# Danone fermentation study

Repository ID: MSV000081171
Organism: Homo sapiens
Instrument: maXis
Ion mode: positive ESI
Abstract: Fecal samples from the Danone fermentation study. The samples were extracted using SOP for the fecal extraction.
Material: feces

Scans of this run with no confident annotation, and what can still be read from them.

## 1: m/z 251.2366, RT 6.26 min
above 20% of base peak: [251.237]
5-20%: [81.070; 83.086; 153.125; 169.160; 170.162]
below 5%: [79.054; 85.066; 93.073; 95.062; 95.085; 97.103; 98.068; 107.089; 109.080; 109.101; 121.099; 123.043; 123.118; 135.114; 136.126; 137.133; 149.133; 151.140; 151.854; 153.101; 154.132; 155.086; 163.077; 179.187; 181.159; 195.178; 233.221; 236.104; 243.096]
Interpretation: Composition C17H31O+; not identified further.

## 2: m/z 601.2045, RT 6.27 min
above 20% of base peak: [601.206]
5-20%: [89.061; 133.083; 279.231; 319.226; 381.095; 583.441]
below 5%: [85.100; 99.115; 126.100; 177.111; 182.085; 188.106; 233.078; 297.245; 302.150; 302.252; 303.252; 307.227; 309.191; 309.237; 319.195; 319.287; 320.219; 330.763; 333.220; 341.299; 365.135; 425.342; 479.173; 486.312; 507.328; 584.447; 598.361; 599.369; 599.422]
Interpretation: Tentative composition C32H34NaO10+. This scan alone may not settle the call.

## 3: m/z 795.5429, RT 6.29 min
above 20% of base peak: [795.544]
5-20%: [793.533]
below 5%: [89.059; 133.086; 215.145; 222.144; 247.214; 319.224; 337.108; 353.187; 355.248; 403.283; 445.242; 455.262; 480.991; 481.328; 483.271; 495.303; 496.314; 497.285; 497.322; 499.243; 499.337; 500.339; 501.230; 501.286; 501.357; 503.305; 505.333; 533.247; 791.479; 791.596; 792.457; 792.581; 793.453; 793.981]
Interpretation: Tentative composition C39H80NaO14+. This ion alone may not settle the call.

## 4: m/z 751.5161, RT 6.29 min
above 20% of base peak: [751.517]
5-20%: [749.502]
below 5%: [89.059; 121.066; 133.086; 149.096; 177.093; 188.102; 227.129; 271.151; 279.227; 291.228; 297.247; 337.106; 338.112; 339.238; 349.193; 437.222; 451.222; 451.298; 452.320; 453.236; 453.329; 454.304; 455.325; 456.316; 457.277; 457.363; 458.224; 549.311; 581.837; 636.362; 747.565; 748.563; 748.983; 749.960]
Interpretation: Tentative composition C37H76NaO13+. This ion alone may not settle the call.

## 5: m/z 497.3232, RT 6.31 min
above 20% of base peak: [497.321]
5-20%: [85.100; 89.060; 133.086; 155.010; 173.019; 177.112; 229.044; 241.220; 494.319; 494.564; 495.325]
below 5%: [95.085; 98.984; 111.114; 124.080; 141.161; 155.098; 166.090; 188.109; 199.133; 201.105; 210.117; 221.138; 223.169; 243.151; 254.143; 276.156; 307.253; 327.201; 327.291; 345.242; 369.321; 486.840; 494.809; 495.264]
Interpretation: Tentatively the lipid LPG O-18:1 (C24H49O8P, [M+H]+).
Annotated peaks: m/z 85.100 C6H13+ | m/z 89.060 C4H9O2+ | m/z 95.085 C7H11+ | m/z 98.984 H4O4P+ | m/z 133.086 C6H13O3+ | m/z 155.010 C3H8O5P+ | m/z 177.112 C8H17O4+ | m/z 199.133 C11H19O3+ | m/z 221.138 C10H21O5+ | m/z 223.169 C14H23O2+ | m/z 327.291 C20H39O3+ | m/z 345.242 C22H33O3+ | m/z 497.321 precursor

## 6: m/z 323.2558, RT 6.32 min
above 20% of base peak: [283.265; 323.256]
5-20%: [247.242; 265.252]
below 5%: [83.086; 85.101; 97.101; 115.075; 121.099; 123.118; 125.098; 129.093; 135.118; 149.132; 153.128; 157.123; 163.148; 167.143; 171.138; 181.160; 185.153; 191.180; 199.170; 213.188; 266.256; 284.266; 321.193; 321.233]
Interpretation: Tentative composition C18H36NaO3+.
Annotated peaks: m/z 83.086 C6H11+ | m/z 85.101 C6H13+ | m/z 97.101 C7H13+ | m/z 115.075 C6H11O2+ | m/z 149.132 C11H17+ | m/z 153.128 C10H17O+ | m/z 157.123 C9H17O2+ | m/z 163.148 C12H19+ | m/z 167.143 C11H19O+ | m/z 171.138 C10H19O2+ | m/z 181.160 C12H21O+ | m/z 185.153 C11H21O2+ | m/z 199.170 C12H23O2+ | m/z 247.242 C18H31+ (H5NaO3 lost) | m/z 283.265 C18H35O2+ (HNaO lost) | m/z 323.256 precursor

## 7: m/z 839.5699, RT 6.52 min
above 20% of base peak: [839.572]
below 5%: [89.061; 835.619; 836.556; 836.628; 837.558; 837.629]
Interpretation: Tentative composition C41H84NaO15+. This ion alone may not settle the call.

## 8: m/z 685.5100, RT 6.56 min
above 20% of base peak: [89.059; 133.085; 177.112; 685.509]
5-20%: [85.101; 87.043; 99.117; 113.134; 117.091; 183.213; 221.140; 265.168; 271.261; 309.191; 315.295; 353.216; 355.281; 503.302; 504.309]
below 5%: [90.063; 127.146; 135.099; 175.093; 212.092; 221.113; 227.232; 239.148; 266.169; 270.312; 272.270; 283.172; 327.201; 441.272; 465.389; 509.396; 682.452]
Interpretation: Tentatively CCCCCCCCCCCCCOCCOCCOCCOCCOCCOCCOCCOCCOCCOCCOCCO or a related isomer (C35H72O12, [M+H]+).
Ranked candidates for C35H72O12 [M+H]+: 37% CCCCCCCCCCCCCOCCOCCOCCOCCOCCOCCOCCOCCOCCOCCOCCO | 4% CC(C)CCCCCCCCCCOCCOCCOCCOCCOCCOCCOCCOCCOCCOCCOCCO | 59% none of these
Annotated peaks: m/z 85.101 C6H13+ | m/z 87.043 C4H7O2+ | m/z 89.059 C4H9O2+ | m/z 99.117 C7H15+ | m/z 113.134 C8H17+ | m/z 117.091 C6H13O2+ | m/z 133.085 C6H13O3+ | m/z 177.112 C8H17O4+ | m/z 221.140 C10H21O5+ | m/z 239.148 C10H23O6+ | m/z 309.191 C14H29O7+ | m/z 327.201 C14H31O8+ | m/z 353.216 C16H33O8+ | m/z 441.272 C20H41O10+ | m/z 685.509 precursor

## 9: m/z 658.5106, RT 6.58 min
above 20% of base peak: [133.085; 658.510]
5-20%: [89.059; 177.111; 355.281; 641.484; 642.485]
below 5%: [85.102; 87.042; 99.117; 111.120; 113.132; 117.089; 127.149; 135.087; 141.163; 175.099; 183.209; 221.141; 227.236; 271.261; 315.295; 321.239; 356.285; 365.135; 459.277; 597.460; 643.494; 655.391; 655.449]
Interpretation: Tentatively C13-Alcohol-10-ethoxylate, CCCCCCCCCCCCCOCCOCCOCCOCCOCCOCCOCCOCCOCCOCCO or a related isomer (C33H68O11, [M+NH4]+). Class: Organooxygen compounds.
Ranked candidates for C33H68O11 [M+NH4]+: 40% C13-Alcohol-10-ethoxylate, CCCCCCCCCCCCCOCCOCCOCCOCCOCCOCCOCCOCCOCCOCCO | 7% CC(C)CCCCCCCCCCOCCOCCOCCOCCOCCOCCOCCOCCOCCOCCO | 53% none of these
Annotated peaks: m/z 85.102 C6H13+ | m/z 89.059 C4H9O2+ | m/z 99.117 C7H15+ | m/z 113.132 C8H17+ | m/z 127.149 C9H19+ | m/z 133.085 C6H13O3+ | m/z 177.111 C8H17O4+ | m/z 227.236 C15H31O+ | m/z 271.261 C17H35O2+ | m/z 459.277 C20H43O11+ | m/z 597.460 C31H65O10+ (C2H7NO lost) | m/z 641.484 C33H69O11+ (NH3 lost) | m/z 658.510 precursor

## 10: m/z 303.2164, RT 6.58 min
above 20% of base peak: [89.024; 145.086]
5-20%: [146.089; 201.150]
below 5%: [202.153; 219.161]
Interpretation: [M+H]+ of C16H30O5, probably dibutyl 2-butoxybutanedioate, CCCCOC(=O)CC(OCCCC)C(=O)OCCCC.
Ranked candidates for C16H30O5 [M+H]+: 72% dibutyl 2-butoxybutanedioate, CCCCOC(=O)CC(OCCCC)C(=O)OCCCC | 3% bis(2-methylpropyl) 2-(2-methylpropoxy)butanedioate, CC(C)COC(=O)CC(OCC(C)C)C(=O)OCC(C)C | 25% none of these
Annotated peaks: m/z 89.024 C3H5O3+ | m/z 145.086 C7H13O3+ | m/z 201.150 C11H21O3+ | m/z 219.161 C11H23O4+ (C5H8O lost)

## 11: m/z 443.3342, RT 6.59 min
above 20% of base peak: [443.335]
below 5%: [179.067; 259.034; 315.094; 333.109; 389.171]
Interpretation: Composition C23H48NaO6+; not identified further. This ion alone may not settle the call.

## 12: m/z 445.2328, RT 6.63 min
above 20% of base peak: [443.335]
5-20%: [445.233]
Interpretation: Composition C20H39NaO7P+; not identified further. This ion alone may not settle the call. Much of the strong signal is not assigned to this ion.

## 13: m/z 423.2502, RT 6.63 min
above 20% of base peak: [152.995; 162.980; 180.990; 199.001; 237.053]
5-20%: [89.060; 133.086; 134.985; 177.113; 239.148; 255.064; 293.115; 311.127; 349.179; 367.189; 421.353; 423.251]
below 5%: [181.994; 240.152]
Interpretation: [M+H]+ of C20H39O7P, probably dibutyl 2-dibutoxyphosphorylbutanedioate, CCCCOC(=O)CC(C(=O)OCCCC)P(=O)(OCCCC)OCCCC.
Ranked candidates for C20H39O7P [M+H]+: 76% dibutyl 2-dibutoxyphosphorylbutanedioate, CCCCOC(=O)CC(C(=O)OCCCC)P(=O)(OCCCC)OCCCC | 24% none of these
Annotated peaks: m/z 89.060 C4H9O2+ | m/z 133.086 C6H13O3+ | m/z 134.985 C3H4O4P+ | m/z 152.995 C3H6O5P+ | m/z 162.980 C4H4O5P+ | m/z 177.113 C8H17O4+ | m/z 180.990 C4H6O6P+ | m/z 199.001 C4H8O7P+ | m/z 237.053 C8H14O6P+ | m/z 255.064 C8H16O7P+ | m/z 293.115 C12H22O6P+ | m/z 311.127 C12H24O7P+ | m/z 349.179 C16H30O6P+ (C4H10O lost) | m/z 367.189 C16H32O7P+ (C4H8 lost) | m/z 423.251 precursor

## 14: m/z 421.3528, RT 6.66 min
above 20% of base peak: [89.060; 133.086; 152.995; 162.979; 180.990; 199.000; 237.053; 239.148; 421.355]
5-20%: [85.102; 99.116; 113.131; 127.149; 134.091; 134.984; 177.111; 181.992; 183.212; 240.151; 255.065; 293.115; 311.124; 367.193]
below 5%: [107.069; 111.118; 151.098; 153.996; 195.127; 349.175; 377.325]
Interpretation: Ion C23H49O6+, likely [M+H]+ of C23H48O6; structure open.

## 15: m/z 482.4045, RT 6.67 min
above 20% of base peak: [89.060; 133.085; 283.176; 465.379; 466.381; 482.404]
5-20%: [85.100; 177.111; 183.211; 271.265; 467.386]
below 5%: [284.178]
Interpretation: Ion C25H56NO7+, likely [M+NH4]+ of C25H52O7; structure open.
Ranked candidates for C25H52O7 [M+NH4]+: 33% CCCCCCCCCCCCCOCCOCCOCCOCCOCCOCCO | 15% CC(C)CCCCCCCCCCOCCOCCOCCOCCOCCOCCO | 52% none of these
Annotated peaks: m/z 183.211 C13H27+ | m/z 283.176 C12H27O7+ | m/z 465.379 C25H53O7+ (NH3 lost) | m/z 482.404 precursor

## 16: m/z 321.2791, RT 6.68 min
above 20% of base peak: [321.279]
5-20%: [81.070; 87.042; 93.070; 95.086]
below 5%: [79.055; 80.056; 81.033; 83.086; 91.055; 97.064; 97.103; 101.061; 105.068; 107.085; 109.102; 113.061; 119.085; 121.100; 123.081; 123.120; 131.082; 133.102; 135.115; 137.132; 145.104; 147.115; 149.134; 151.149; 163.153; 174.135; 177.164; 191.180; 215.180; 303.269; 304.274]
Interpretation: Tentatively the lipid FA 21:3 (C21H36O2, [M+H]+).
Annotated peaks: m/z 79.055 C6H7+ | m/z 81.033 C5H5O+ | m/z 81.070 C6H9+ | m/z 83.086 C6H11+ | m/z 91.055 C7H7+ | m/z 93.070 C7H9+ | m/z 95.086 C7H11+ | m/z 97.064 C6H9O+ | m/z 107.085 C8H11+ | m/z 109.102 C8H13+ | m/z 113.061 C6H9O2+ | m/z 119.085 C9H11+ | m/z 123.081 C8H11O+ | m/z 133.102 C10H13+ | m/z 137.132 C10H17+ | m/z 151.149 C11H19+ | m/z 177.164 C13H21+ | m/z 191.180 C14H23+ | m/z 303.269 C21H35O+ (H2O lost) | m/z 304.274 C21H36O+• | m/z 321.279 precursor
